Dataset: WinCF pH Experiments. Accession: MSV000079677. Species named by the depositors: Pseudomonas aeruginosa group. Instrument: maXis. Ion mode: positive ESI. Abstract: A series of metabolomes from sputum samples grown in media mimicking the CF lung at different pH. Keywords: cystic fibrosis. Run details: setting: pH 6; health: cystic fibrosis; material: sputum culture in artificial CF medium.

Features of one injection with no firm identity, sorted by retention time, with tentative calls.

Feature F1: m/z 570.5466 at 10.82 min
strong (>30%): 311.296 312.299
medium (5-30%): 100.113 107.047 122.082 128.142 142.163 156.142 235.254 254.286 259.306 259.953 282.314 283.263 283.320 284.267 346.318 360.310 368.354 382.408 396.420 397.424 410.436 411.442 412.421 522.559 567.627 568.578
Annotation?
Fragments with one fitting formula: 128.142 C8H18N+, 100.113 C6H14N+.

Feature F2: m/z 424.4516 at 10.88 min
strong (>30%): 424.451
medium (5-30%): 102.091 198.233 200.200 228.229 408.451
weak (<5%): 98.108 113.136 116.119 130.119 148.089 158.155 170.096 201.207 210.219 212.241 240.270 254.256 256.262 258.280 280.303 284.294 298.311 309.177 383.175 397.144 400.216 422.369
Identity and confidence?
Ion formula probably C28H58NO+.

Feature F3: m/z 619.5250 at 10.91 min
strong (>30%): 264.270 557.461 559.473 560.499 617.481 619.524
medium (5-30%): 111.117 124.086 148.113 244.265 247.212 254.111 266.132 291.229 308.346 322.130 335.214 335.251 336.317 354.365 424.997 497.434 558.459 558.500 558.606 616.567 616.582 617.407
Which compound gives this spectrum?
Fragments with one fitting formula: 124.086 C6H10N3+, 111.117 C8H15+.

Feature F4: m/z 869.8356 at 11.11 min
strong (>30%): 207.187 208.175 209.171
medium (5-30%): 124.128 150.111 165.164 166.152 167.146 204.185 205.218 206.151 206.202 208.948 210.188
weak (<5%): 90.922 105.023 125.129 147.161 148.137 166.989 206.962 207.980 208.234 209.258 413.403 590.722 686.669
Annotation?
Fragments with one fitting formula: 165.164 C12H21+, 150.111 C6H16NO3+.

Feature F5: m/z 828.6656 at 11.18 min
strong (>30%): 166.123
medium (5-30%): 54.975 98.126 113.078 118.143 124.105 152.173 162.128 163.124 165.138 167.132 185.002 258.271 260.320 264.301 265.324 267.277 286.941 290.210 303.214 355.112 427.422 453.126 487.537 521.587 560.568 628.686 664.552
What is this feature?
Fragments with one fitting formula: 166.123 C10H16NO+, 162.128 C11H16N+.

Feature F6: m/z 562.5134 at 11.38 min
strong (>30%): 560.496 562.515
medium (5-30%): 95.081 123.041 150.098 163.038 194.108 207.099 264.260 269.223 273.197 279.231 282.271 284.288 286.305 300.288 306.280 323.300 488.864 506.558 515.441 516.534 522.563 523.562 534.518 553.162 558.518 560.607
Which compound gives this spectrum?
Mass differences fit CO to 534.518.

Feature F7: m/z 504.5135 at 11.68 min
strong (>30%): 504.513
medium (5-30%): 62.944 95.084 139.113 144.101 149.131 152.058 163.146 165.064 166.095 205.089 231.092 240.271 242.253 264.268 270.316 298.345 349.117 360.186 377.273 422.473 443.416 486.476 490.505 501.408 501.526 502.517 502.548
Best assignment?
Ion formula probably C32H67NNaO+. Another ion of the same compound would help confirm this.

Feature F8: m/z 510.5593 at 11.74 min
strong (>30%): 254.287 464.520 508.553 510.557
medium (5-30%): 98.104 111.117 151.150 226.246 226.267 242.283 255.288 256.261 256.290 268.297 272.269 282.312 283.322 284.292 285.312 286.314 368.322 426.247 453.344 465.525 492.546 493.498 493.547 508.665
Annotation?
The ion is C34H72NO+. This scan alone may not settle the call. Much of the strong signal is not assigned to this ion.
